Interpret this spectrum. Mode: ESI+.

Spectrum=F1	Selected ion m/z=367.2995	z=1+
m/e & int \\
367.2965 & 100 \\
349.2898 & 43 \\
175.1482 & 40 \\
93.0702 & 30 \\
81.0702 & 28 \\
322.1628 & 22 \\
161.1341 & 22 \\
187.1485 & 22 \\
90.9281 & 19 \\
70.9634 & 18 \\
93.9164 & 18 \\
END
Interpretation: Best ion formula, uncertain: C26H39O+. Confidence 0.80. Eluted at 332 s.
Structure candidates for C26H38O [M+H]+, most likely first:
CC(C=CC=C(C)C=CCCCO)=CC=CC=C(C)C=CC1CCCCC1: 0.12
Cc1ccccc1C1CCC2C3CCC4CC(O)CCC4(C)C3CCC12C: 0.07
C=C1CCCCC1=CC=C1CCCC2(C)C(CC=CC(C)C(C)=O)CCC12: 0.03
something else: 0.78
Peak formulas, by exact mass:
m/z 367.2965 C26H39O+ (precursor)
m/z 349.2898 C26H37+ (loss of H2O)
m/z 187.1485 C14H19+
m/z 175.1482 C13H19+
m/z 93.0702 C7H9+
m/z 81.0702 C6H9+

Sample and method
Organism or sample type: Mus musculus
Acquired on: Q Exactive
Material: feces
Setting: chronic disruption of rhythms
Social defeat: SD
Latitude and longitude as deposited: 40.10 N, 107.25 W
Strain: C57BL/6N
Treatment: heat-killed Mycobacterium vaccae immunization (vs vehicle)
Time: day -1
Method: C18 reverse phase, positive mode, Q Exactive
Dataset: ONR Primary - Stool
Repository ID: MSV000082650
